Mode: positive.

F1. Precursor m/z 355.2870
strong (>30%): 113.0613 [C6H9O2+] 277.2532 [C19H33O+ loss of C2H6O3] 295.2688 278.2533 95.0501 [C6H7O+]
medium (5-30%): 95.0874 [C7H11+] 121.1017 [C9H13+] 97.0996 109.1017 [C8H13+] 296.2637 77.0391 [C6H5+] 134.0894 198.0933 279.1459 205.1618 353.2150 107.0877 191.1456 [C13H19O+] 195.0842 156.1401 321.3084 154.1689 136.1111 279.2621 338.3020 338.3391 103.0349 161.1321 [C12H17+] 299.2799 336.3294 89.0609 150.1388 85.0291 [C4H5O2+] 115.0648 335.2969 83.0806
Call: Composition C21H39O4+; not identified further. This scan alone may not settle the call. Estimated probability 0.93. It comes off at 364 s.

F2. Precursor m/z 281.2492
strong (>30%): 97.1018 [C7H13+] 263.2391 [C18H31O+ loss of H2O] 245.2291 [C18H29+ loss of 2 H2O] 83.0855 [C6H11+] 111.1182 [C8H15+] 109.1033 81.0702 [C6H9+]
medium (5-30%): 179.1429 [C12H19O+] 179.1829 149.1319 [C11H17+] 119.0859 [C9H11+] 246.2338 105.0717 [C8H9+] 135.1166 [C10H15+] 155.1106 207.1769 [C14H23O+ loss of C4H10O] 133.1018 [C10H13+] 181.1602 [C12H21O+] 147.1194 161.1345 97.0660 [C6H9O+] 189.1646 139.1085 95.0876 137.0970 [C9H13O+] 193.1672 165.1250 221.2319 141.0869 165.1629 167.1436 [C11H19O+] 112.1196 222.2316 168.1850 84.0571 176.1700
Call: Ion C18H33O2+, likely [M+H]+ of C18H32O2; structure open. Estimated probability 0.80. It comes off at 370 s.

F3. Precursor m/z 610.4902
strong (>30%): 311.2965 [C20H39O2+]
medium (5-30%): 312.3001 593.4644 [C32H65O9+ loss of NH3] 610.4882 [precursor]
weak (<5%): 133.0874 89.0601 177.1136 594.4664 313.3015 443.3757
Call: [M+NH4]+ of C32H64O9; a weak lead is CCCCCCCCCCCCCCCCCC(=O)OCCOCCOCCOCCOCCOCCOCCO or something close to it. Estimated probability 0.58. It comes off at 395 s.
Possible structures for C32H64O9 [M+NH4]+ (probability): 0.58 CCCCCCCCCCCCCCCCCC(=O)OCCOCCOCCOCCOCCOCCOCCO; 0.42 not listed

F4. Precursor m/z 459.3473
strong (>30%): 165.0928 [C10H13O2+] 413.3419 [C28H45O2+ loss of CH2O2]
medium (5-30%): 441.3372 [C29H45O3+ loss of H2O] 414.3495 205.1220 [C13H17O2+] 137.0970 [C9H13O+] 231.1395 [C15H19O2+] 166.0950 177.0914 [C11H13O2+] 459.3520 [precursor] 191.1074 [C12H15O2+] 109.1021 [C8H13+] 442.3399 203.1076 [C13H15O2+] 283.2617 149.0964 [C10H13O+] 189.0918 [C12H13O2+] 119.0872 [C9H11+]
weak (<5%): 95.0864 [C7H11+] 122.0739 164.0858 395.3266 129.0687 163.1099 121.1030 219.1367 135.1200 159.1156 123.1178 190.0987 443.3524 136.0887 188.0854 202.1001 97.1005 144.0942
Call: Ion C29H47O4+, likely [M+H]+ of C29H46O4; structure open. Likely class: Prenol lipids. Estimated probability 0.86. It comes off at 401 s.

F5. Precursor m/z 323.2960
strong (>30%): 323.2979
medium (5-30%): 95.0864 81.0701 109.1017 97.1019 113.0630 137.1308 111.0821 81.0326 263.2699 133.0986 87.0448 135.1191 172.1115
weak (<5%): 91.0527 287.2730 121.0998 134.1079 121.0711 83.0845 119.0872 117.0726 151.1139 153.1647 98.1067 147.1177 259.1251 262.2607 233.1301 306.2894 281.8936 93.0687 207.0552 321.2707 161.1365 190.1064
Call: Ion formula probably C21H39O2+. It comes off at 352 s.

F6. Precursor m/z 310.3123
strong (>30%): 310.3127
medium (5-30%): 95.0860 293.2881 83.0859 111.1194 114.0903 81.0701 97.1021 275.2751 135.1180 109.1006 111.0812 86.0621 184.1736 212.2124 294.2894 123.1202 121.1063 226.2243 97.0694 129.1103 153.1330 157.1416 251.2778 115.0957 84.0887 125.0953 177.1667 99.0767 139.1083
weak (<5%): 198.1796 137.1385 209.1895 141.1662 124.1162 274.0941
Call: Likely the lipid FA 20:1 amide (C20H39NO, [M+H]+). It comes off at 404 s.

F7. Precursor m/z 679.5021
strong (>30%): 227.2028 [C14H27O2+] 171.1396 [C10H19O2+]
medium (5-30%): 311.2963 [C20H39O2+] 228.2054 172.1436 676.4502
weak (<5%): 677.4434 199.1720 312.2989 229.2110 675.4482 109.1020 127.1115 303.2185 133.0878
Call: [M+H]+ of C36H70O11; probably CCCCCCCCCCCC(=O)OCCOCCOCCOCCOCCOCCOCCOCCOC(=O)CCCCCCC or a near isomer. Estimated probability 0.74. It comes off at 390 s.
Possible structures for C36H70O11 [M+H]+ (probability): 0.74 CCCCCCCCCCCC(=O)OCCOCCOCCOCCOCCOCCOCCOCCOC(=O)CCCCCCC; 0.26 not listed

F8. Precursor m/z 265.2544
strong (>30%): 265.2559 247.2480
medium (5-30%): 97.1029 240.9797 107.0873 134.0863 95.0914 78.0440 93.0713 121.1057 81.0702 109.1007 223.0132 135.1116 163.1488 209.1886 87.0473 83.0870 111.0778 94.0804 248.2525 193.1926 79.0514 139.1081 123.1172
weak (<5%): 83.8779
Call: Ion formula probably C18H33O+. May be an in-source fragment. It comes off at 406 s.

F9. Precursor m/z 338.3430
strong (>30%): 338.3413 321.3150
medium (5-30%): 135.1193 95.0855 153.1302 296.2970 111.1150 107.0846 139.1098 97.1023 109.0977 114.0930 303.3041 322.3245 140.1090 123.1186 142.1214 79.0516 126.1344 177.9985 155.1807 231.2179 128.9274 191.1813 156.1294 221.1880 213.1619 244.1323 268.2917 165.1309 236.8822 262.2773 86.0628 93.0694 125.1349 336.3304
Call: Likely the lipid FA 22:1 amide (C22H43NO, [M+H]+). It comes off at 411 s.

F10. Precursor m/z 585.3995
strong (>30%): 585.3981 [precursor]
medium (5-30%): 319.1389
weak (<5%): 527.3931 275.1122 528.3986 95.0869 [C7H11+] 320.1419 157.1037 261.1304 135.1179 [C10H15+] 541.3732 119.0879 312.2983 145.1020 [C11H13+] 301.1253 583.4142 121.1037 133.1049 343.3408 181.1219 171.1184 [C13H15+] 302.1288 131.0861 [C10H11+] 209.1344 [C16H17+] 143.0911 542.3779 179.0881 [C14H11+] 201.1712 142.0765 311.2990 [C20H39O2+] 187.1507 [C14H19+] 93.0717 [C7H9+] 167.1068 165.0739 105.0731 345.2189
Call: [M+Na]+ of C30H58O9; a weak lead is CCCCCCCCCCCCCCCCCC(=O)OCCOCCOCCOCCOCCOCC(=O)O or something close to it. Estimated probability 0.67. It comes off at 396 s.
Possible structures for C30H58O9 [M+Na]+ (probability): 0.67 CCCCCCCCCCCCCCCCCC(=O)OCCOCCOCCOCCOCCOCC(=O)O; 0.33 not listed

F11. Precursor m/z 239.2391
strong (>30%): 95.0860 [C7H11+] 85.1015 [C6H13+] 81.0694 [C6H9+] 109.1022 [C8H13+]
medium (5-30%): 83.0858 [C6H11+] 137.1362 89.0600 82.8999 79.0534 [C6H7+] 239.2423 133.0971 105.0359 141.1686 173.0928 199.1242 97.0982 144.9819 149.1071 221.2239 123.1150 221.2638 219.9229
Call: Composition C16H31O+; not identified further. This scan alone may not settle the call. Estimated probability 0.98. It comes off at 394 s.
Possible structures for C16H32O2 [M+H-H2O]+ (probability): 0.32 Palmitic acid, CCCCCCCCCCCCCCCC(=O)O; 0.06 2,3-dimethyltetradecanoic acid, CCCCCCCCCCCC(C)C(C)C(=O)O; 0.62 not listed

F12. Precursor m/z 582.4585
strong (>30%): 283.2646 [C18H35O2+]
medium (5-30%): 284.2682 565.4308 [C30H61O9+ loss of NH3]
weak (<5%): 582.4581 [precursor] 89.0597 133.0870 177.1120 566.4366 285.2721 327.2888
Call: [M+NH4]+ of C30H60O9; probably CCCCCCCCCCCCCCCC(=O)OCCOCCOCCOCCOCCOCCOCCO or a near isomer. Estimated probability 0.75. It comes off at 352 s.
Possible structures for C30H60O9 [M+NH4]+ (probability): 0.75 CCCCCCCCCCCCCCCC(=O)OCCOCCOCCOCCOCCOCCOCCO; 0.25 not listed

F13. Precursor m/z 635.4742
strong (>30%): 227.2022 [C14H27O2+] 171.1394 [C10H19O2+]
medium (5-30%): 228.2067 199.1710 [C12H23O2+] 172.1434 311.2958 [C20H39O2+] 632.4217
weak (<5%): 229.2075 127.1128 633.4185 173.1455 200.1703 81.0694 109.1036 312.3017 95.0863
Call: [M+H]+ of C34H66O10; a weak lead is CCCCCCCCCCCC(=O)OCCOCCOCCOCCOCCOCCOCCOC(=O)CCCCCCC or something close to it. Estimated probability 0.69. It comes off at 396 s.
Possible structures for C34H66O10 [M+H]+ (probability): 0.69 CCCCCCCCCCCC(=O)OCCOCCOCCOCCOCCOCCOCCOC(=O)CCCCCCC; 0.31 not listed

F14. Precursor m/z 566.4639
strong (>30%): 311.2969 [C20H39O2+] 265.2544 [C18H33O+]
medium (5-30%): 312.2997 247.2438 [C18H31+] 266.2585 283.2643 [C18H35O2+] 83.0862 [C6H11+]
weak (<5%): 549.4388 [C30H61O8+ loss of NH3] 529.4996 81.0708 [C6H9+] 149.1343 [C11H17+] 135.1183 [C10H15+] 95.0863 [C7H11+] 97.1016 121.1023 133.0878 109.1016 177.1131 139.1134 89.0608 153.1287 163.1497 111.1171 313.3023 111.0808 181.1618 143.1082 123.1177 199.1710 547.5070 185.1556 284.2677 227.2016 530.5051 125.0971 248.2462
Call: [M+NH4]+ of C30H60O8; a weak lead is CCCCCCCCCCCCCCCCCC(=O)OCCOCCOCCOCCOCCOCCO or something close to it. Estimated probability 0.50. It comes off at 400 s.
Possible structures for C30H60O8 [M+NH4]+ (probability): 0.35 CCCCCCCCCCCCCCCCCC(=O)OCCOCCOCCOCCOCCOCCO; 0.03 CCCCCCCCCCCCCCCC(=O)OCCOCCOCCOCCOCCOCCOCC; 0.62 not listed

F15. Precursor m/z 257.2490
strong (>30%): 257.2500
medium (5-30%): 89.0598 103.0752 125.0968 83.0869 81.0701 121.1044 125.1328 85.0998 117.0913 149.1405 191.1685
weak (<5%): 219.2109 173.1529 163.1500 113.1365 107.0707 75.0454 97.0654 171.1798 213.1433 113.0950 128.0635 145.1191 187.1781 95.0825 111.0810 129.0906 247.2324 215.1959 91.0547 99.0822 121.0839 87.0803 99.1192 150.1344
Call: Composition C16H33O2+; not identified further. It comes off at 393 s.

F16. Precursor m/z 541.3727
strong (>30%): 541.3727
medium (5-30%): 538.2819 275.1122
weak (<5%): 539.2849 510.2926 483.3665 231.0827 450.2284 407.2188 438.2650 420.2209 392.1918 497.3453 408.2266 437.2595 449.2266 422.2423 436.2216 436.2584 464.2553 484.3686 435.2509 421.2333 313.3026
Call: Composition C28H54NaO8+; not identified further. This scan alone may not settle the call. It comes off at 400 s.

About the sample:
Sample origin: Homo sapiens
Acquired on: maXis
Material: feces (swab extract)
Extract: 90% ethanol
Project: AMG 500 09202016
